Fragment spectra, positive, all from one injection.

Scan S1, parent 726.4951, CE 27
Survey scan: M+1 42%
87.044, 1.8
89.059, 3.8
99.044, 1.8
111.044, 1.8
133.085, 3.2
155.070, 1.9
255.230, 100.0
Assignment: Tentative composition C34H73NNaO13+. Another ion of the same compound would help confirm this. Retention time: 3.9 min.
Fragment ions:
- 255.230 = C16H31O2+

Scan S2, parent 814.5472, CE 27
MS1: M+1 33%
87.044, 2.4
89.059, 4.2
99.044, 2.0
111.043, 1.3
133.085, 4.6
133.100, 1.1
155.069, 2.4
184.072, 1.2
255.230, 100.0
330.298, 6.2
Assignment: Tentative composition C40H80NO15+. Retention time: 3.9 min.
Fragment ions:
- 89.059 = C4H9O2+
- 133.085 = C6H13O3+
- 255.230 = C16H31O2+
- 330.298 = C19H40NO3+
Ranked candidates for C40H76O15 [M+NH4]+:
- 16% CCCCCCCCCCCCCC(=O)OCCOCCOCCOCCOCCOCCOCCOCCOCCOCCOC(=O)CCCCC(=O)O (in silico)
- 84% other

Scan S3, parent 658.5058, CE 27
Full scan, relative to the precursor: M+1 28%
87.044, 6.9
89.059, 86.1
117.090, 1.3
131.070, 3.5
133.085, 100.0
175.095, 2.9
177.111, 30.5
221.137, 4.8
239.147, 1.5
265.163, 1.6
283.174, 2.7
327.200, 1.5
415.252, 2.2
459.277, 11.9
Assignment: C33H72NO11+; most likely C33H68O11 as [M+NH4]+. No structure assigned. Retention time: 3.9 min.
Fragment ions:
- 87.044 = C4H7O2+
- 89.059 = C4H9O2+
- 133.085 = C6H13O3+
- 177.111 = C8H17O4+
- 221.137 = C10H21O5+
- 459.277 = C20H43O11+ (C13H29N lost)
Ranked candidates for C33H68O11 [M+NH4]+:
- 18% CCCCCCCCCCCC(C)OCCOCCOCCOCCOCCOCCOCCOCCOCCOCCO
- 11% C13-Alcohol-10-ethoxylate, CCCCCCCCCCCCCOCCOCCOCCOCCOCCOCCOCCOCCOCCOCCO
- 71% other

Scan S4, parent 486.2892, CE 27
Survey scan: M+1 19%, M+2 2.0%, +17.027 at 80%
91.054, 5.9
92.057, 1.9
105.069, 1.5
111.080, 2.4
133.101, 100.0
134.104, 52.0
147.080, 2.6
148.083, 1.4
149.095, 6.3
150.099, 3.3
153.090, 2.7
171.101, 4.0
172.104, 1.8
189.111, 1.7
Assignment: [M+H]+ of C29H40O6; best candidate, uncertain: CCCc1ccc(C2OC(C(O)CO)C3OC(c4ccc(CCC)cc4)OC(CCC)C3O2)cc1. What was isolated is the M+1 isotope of that ion. Retention time: 3.9 min.

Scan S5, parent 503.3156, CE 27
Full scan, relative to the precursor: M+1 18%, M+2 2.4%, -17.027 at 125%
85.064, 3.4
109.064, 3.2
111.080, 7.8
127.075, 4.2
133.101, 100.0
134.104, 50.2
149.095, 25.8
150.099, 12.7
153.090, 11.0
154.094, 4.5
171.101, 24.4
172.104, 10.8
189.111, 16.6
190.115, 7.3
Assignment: Likely CCCc1ccc(C2OC(C(O)CO)C3OC(c4ccc(CCC)cc4)OC(CCC)C3O2)cc1 (C29H40O6, [M+NH4]+). What was isolated is the M+1 isotope of that ion. Retention time: 3.9 min.

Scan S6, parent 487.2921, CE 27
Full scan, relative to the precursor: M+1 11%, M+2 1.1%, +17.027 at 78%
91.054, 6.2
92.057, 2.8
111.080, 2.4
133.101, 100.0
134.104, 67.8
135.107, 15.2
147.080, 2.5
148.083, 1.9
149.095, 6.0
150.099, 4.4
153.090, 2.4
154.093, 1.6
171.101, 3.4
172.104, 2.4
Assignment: Fragments with one fitting formula: 133.101 C10H13+, 91.054 C7H7+. Retention time: 3.9 min.

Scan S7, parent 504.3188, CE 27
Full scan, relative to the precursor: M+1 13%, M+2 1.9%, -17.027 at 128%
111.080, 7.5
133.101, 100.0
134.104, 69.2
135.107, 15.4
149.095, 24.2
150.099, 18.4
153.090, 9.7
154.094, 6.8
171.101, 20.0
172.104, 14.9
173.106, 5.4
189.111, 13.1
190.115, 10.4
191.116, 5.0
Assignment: [M+NH4]+ of C29H40O6; best candidate, uncertain: CCCc1ccc(C2OC(C(O)CO)C3OC(c4ccc(CCC)cc4)OC(CCC)C3O2)cc1. What was isolated is the M+2 isotope of that ion. Retention time: 3.9 min.

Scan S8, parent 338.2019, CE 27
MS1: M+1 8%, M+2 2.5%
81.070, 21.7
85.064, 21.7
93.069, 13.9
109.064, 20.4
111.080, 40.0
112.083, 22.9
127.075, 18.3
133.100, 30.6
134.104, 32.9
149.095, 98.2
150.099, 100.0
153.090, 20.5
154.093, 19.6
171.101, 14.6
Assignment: Tentative composition C19H29O5+. What was isolated is the M+1 isotope of that ion. Retention time: 3.9 min.

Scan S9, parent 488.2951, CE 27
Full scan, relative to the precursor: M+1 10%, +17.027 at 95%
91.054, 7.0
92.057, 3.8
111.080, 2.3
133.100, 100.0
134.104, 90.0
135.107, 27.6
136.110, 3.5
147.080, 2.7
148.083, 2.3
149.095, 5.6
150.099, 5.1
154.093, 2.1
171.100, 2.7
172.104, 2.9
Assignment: Fragments with one fitting formula: 133.100 C10H13+, 91.054 C7H7+. Retention time: 3.9 min.

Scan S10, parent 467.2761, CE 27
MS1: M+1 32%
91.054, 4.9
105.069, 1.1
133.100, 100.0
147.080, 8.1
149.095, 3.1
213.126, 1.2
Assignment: Tentative composition C29H39O5+. Retention time: 3.9 min.
Fragment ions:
- 91.054 = C7H7+
- 133.100 = C10H13+
- 147.080 = C10H11O+
Ranked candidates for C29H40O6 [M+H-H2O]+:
- 23% CCCc1ccc(C2OC(C(O)CO)C3OC(c4ccc(CCC)cc4)OC(CCC)C3O2)cc1
- 77% other

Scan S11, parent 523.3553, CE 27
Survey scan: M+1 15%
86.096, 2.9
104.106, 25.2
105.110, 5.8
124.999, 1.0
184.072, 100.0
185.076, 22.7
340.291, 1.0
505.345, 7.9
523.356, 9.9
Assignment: Composition C26H53NO7P+; not identified further. What was isolated is the M+1 isotope of that ion. Retention time: 3.9 min.

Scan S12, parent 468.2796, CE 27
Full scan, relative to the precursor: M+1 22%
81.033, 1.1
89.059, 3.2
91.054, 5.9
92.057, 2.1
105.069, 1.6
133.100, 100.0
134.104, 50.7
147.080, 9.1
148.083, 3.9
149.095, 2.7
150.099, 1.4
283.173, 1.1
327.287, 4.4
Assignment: Fragments with one fitting formula: 133.100 C10H13+, 91.054 C7H7+. Retention time: 3.9 min.

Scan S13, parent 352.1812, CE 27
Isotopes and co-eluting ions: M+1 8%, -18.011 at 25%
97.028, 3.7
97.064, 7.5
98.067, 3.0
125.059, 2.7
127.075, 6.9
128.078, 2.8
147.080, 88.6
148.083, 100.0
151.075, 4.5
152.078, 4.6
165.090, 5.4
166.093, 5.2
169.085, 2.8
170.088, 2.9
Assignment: Tentative composition C19H27O6+. What was isolated is the M+1 isotope of that ion. Retention time: 3.9 min.

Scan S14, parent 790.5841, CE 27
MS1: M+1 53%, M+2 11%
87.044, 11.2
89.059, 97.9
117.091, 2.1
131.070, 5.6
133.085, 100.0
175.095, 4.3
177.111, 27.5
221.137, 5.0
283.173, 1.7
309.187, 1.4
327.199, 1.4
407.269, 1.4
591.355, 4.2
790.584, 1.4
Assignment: C39H84NO14+; most likely C39H80O14 as [M+NH4]+. No structure assigned. Retention time: 3.9 min.
Fragment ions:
- 87.044 = C4H7O2+
- 89.059 = C4H9O2+
- 131.070 = C6H11O3+
- 133.085 = C6H13O3+
- 175.095 = C8H15O4+
- 177.111 = C8H17O4+
- 221.137 = C10H21O5+
- 591.355 = C26H55O14+ (C13H29N lost)
- 790.584 = C39H84NO14+ (precursor)
Ranked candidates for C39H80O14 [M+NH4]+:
- 30% CCCCCCCCCCCCCOCCOCCOCCOCCOCCOCCOCCOCCOCCOCCOCCOCCOCCO
- 4% CCCCCCCCCCCC(C)OCCOCCOCCOCCOCCOCCOCCOCCOCCOCCOCCOCCOCCO (in silico)
- 4% CC(C)CCCCCCCCCCOCCOCCOCCOCCOCCOCCOCCOCCOCCOCCOCCOCCOCCO
- 62% other

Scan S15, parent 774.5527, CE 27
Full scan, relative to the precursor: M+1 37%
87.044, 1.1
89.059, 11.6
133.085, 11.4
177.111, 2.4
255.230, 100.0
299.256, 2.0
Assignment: [M+NH4]+ of C38H76O14; probably CCCCCCCCCCCCCC(=O)OCCOCCOCCOCCOCCOCCOCCOCCOCCOCCOCCOCCO or a near isomer. Retention time: 3.9 min.
Fragment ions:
- 89.059 = C4H9O2+
- 133.085 = C6H13O3+
- 255.230 = C16H31O2+
Ranked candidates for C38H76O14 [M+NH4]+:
- 71% CCCCCCCCCCCCCC(=O)OCCOCCOCCOCCOCCOCCOCCOCCOCCOCCOCCOCCO
- 29% other

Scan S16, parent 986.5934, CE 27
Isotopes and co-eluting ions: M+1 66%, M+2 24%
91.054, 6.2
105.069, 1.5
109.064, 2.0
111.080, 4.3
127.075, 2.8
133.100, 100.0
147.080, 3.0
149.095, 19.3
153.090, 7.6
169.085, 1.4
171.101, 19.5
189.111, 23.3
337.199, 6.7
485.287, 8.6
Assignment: Likely CCCc1ccc(C2OC(C(O)CO)C3OC(c4ccc(CCC)cc4)OC(CCC)C3O2)cc1 (C29H40O6, [2M+NH4]+). Another ion of the same compound would help confirm this. Retention time: 3.9 min.
Fragment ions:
- 91.054 = C7H7+ benzyl/tropylium
- 111.080 = C7H11O+
- 133.100 = C10H13+
- 149.095 = C10H13O+
- 153.090 = C9H13O2+
- 171.101 = C9H15O3+
- 189.111 = C9H17O4+
- 337.199 = C19H29O5+
- 485.287 = C29H41O6+

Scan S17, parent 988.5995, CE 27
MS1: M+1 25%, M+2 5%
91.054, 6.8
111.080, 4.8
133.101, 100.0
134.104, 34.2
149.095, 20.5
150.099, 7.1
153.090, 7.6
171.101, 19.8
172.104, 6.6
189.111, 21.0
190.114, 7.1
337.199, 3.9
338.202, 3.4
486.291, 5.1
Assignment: Fragments with one fitting formula: 133.101 C10H13+, 91.054 C7H7+. Retention time: 4.0 min.

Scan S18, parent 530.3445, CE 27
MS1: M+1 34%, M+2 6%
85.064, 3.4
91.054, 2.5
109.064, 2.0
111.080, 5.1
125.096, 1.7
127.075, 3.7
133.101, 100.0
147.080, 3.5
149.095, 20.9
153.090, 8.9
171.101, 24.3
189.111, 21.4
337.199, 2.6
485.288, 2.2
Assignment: C31H48NO6+; most likely C31H44O6 as [M+NH4]+. No structure assigned. Retention time: 4.0 min.
Fragment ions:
- 111.080 = C7H11O+
- 133.101 = C10H13+
- 149.095 = C10H13O+
- 153.090 = C9H13O2+
- 171.101 = C9H15O3+
- 189.111 = C9H17O4+

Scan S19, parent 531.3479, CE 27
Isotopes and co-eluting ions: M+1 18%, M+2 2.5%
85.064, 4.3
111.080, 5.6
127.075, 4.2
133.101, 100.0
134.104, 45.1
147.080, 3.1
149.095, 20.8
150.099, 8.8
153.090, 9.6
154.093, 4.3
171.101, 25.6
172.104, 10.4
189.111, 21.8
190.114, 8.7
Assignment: C31H48NO6+; most likely C31H44O6 as [M+NH4]+. No structure assigned. What was isolated is the M+1 isotope of that ion. Retention time: 4.0 min.

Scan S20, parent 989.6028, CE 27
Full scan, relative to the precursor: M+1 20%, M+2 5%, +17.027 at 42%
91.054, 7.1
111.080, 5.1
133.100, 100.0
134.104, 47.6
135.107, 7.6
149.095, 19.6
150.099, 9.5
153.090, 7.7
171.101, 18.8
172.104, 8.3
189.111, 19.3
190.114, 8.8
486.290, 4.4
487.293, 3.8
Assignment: Fragments with one fitting formula: 133.100 C10H13+, 91.054 C7H7+. Retention time: 4.0 min.

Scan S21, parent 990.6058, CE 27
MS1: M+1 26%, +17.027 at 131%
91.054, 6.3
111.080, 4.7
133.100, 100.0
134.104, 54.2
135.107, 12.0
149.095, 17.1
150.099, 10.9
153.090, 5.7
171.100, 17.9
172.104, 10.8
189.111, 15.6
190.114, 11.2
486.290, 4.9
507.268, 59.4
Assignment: Fragments with one fitting formula: 133.100 C10H13+, 91.054 C7H7+. Retention time: 4.0 min.

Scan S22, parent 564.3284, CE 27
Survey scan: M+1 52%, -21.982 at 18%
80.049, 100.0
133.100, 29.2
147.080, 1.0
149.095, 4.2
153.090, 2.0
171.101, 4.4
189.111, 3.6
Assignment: Tentative composition C25H52NNaO9P+. Another ion of the same compound would help confirm this. Retention time: 4.0 min.
Fragment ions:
- 80.049 = C5H6N+
- 133.100 = C10H13+
- 149.095 = C10H13O+
- 171.101 = C9H15O3+

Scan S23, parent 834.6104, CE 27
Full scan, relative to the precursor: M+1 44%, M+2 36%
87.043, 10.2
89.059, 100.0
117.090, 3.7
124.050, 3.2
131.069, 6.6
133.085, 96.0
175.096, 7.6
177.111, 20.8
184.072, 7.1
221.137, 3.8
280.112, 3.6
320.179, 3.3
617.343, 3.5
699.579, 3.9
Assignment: Tentatively CCCCCCCCCCCCCOCCOCCOCCOCCOCCOCCOCCOCCOCCOCCOCCOCCOCCOCCO or a related isomer (C41H84O15, [M+NH4]+). Retention time: 4.0 min.
Fragment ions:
- 87.043 = C4H7O2+
- 89.059 = C4H9O2+
- 131.069 = C6H11O3+
- 133.085 = C6H13O3+
- 175.096 = C8H15O4+
- 177.111 = C8H17O4+
Ranked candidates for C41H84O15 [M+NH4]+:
- 66% CCCCCCCCCCCCCOCCOCCOCCOCCOCCOCCOCCOCCOCCOCCOCCOCCOCCOCCO
- 34% other

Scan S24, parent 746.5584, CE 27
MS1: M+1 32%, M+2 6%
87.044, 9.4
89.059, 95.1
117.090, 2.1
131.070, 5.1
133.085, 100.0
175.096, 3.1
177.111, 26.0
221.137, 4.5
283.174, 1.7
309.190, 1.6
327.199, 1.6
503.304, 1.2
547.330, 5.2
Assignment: Tentative composition C37H80NO13+. Retention time: 4.0 min.
Fragment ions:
- 87.044 = C4H7O2+
- 89.059 = C4H9O2+
- 131.070 = C6H11O3+
- 133.085 = C6H13O3+
- 177.111 = C8H17O4+
- 221.137 = C10H21O5+
- 547.330 = C24H51O13+ (C13H29N lost)
Ranked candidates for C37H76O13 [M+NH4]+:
- 16% CCCCCCCCCCCCCOCCOCCOCCOCCOCCOCCOCCOCCOCCOCCOCCOCCO
- 6% CCCCCCCCCCCC(C)OCCOCCOCCOCCOCCOCCOCCOCCOCCOCCOCCOCCO (in silico)
- 78% other

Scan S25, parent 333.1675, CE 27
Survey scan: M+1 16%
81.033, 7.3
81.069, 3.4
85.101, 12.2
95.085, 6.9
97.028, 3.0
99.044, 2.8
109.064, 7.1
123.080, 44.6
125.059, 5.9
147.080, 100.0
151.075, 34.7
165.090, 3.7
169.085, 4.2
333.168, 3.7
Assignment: Tentative composition C19H25O5+. Another ion of the same compound would help confirm this. Retention time: 4.0 min.
Fragment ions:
- 81.033 = C5H5O+
- 85.101 = C6H13+
- 95.085 = C7H11+
- 109.064 = C7H9O+
- 123.080 = C8H11O+
- 125.059 = C7H9O2+
- 147.080 = C10H11O+ (C9H14O4 lost)
- 151.075 = C9H11O2+ (C10H14O3 lost)
- 169.085 = C9H13O3+ (C10H12O2 lost)
- 333.168 = C19H25O5+ (precursor)

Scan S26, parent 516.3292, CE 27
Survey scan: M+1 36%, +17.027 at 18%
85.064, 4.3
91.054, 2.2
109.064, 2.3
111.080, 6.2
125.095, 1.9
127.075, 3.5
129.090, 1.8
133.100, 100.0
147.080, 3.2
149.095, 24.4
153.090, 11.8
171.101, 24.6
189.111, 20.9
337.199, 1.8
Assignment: Fragments with one fitting formula: 133.100 C10H13+. Candidate ion formulas, none certain: C30H46NO6+, score 0.24. Retention time: 4.0 min.

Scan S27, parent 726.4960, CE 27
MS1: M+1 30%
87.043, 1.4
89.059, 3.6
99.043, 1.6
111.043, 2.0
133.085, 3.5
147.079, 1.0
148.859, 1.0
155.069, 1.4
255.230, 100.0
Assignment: Candidate ion formulas, none certain: C43H68NO8+, score 0.09. Retention time: 4.0 min.

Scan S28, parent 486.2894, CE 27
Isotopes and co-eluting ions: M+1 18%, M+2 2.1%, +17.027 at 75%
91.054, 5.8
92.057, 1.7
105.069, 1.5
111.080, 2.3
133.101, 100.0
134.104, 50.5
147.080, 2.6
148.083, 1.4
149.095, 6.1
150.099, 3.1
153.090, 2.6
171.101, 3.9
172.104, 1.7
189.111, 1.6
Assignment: [M+H]+ of C29H40O6; best candidate, uncertain: CCCc1ccc(C2OC(C(O)CO)C3OC(c4ccc(CCC)cc4)OC(CCC)C3O2)cc1. What was isolated is the M+1 isotope of that ion. Retention time: 4.0 min.

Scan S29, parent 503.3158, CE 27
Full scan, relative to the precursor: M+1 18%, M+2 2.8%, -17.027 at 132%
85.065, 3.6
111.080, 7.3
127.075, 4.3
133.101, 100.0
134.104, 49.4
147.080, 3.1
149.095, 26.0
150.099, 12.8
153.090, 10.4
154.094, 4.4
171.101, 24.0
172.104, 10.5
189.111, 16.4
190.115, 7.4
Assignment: Likely CCCc1ccc(C2OC(C(O)CO)C3OC(c4ccc(CCC)cc4)OC(CCC)C3O2)cc1 (C29H40O6, [M+NH4]+). What was isolated is the M+1 isotope of that ion. Retention time: 4.0 min.

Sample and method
Organism: Helicoverpa armigera
MS platform: Thermo Fusion Tribrid Orbitrap
Method: positive mode
Time: mid response (12-24 h)
Material: whole larvae
Medium: artificial diet
Treatment: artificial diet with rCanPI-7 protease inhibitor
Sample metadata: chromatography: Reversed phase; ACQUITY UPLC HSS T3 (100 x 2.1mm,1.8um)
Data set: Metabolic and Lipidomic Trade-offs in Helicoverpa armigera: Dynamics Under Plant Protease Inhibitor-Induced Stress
